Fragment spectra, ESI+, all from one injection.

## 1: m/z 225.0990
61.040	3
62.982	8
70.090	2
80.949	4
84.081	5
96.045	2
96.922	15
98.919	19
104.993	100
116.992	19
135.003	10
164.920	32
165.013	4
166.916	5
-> Reads as inorganic or metal-containing ion. This scan alone may not settle the call. Estimated probability 0.78. Retention time: 0.4 min.

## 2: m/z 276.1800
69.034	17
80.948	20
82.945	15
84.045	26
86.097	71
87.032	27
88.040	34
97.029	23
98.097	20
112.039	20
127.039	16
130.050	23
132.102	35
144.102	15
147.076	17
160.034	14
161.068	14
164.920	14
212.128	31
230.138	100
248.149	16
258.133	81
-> Reads as inorganic or metal-containing ion. This scan alone may not settle the call. Estimated probability 0.78. Retention time: 0.4 min.

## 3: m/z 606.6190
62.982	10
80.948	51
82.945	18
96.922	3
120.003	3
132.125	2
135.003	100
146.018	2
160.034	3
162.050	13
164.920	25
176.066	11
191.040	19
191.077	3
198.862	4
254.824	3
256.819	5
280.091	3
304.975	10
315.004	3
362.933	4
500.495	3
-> Reads as inorganic or metal-containing ion. Estimated probability 0.80. Retention time: 0.4 min.

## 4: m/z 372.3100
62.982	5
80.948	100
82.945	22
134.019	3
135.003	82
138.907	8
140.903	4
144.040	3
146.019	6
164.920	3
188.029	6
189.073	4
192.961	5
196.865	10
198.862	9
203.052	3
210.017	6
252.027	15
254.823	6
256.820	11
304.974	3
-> Composition C21H42NO4+; not identified further. This scan alone may not settle the call. Much of the strong signal is not assigned to this ion. Retention time: 0.4 min.

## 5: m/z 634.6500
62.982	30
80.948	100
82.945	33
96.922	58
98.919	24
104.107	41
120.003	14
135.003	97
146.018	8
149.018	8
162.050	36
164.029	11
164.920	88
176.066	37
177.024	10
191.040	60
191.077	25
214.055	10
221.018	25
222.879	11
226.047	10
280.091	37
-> Reads as inorganic or metal-containing ion. This scan alone may not settle the call. Estimated probability 0.78. Retention time: 0.4 min.

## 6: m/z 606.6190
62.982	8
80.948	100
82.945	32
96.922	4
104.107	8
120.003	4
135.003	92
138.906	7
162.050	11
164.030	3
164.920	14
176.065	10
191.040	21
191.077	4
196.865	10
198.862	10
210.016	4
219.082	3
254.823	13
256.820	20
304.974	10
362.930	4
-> Reads as inorganic or metal-containing ion. Estimated probability 0.80. Retention time: 0.4 min.

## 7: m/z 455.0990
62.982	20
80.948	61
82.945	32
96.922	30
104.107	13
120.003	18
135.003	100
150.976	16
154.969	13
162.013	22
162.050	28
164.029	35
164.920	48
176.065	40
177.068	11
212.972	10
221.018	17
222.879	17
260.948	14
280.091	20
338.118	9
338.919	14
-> Reads as inorganic or metal-containing ion. This scan alone may not settle the call. Estimated probability 0.75. Retention time: 0.4 min.

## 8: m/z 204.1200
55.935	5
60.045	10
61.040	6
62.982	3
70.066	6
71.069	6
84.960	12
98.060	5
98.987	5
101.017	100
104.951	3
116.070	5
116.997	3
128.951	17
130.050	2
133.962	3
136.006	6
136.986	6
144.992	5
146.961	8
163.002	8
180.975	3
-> Reads as inorganic or metal-containing ion. This scan alone may not settle the call. Estimated probability 0.78. Retention time: 0.4 min.

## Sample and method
Species: Papio
MS platform: Q Exactive
Preparation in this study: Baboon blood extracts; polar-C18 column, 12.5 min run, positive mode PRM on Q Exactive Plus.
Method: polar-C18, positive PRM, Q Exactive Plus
Material: blood
Title: Massive UTEP BB Pos PRM 04192019
MassIVE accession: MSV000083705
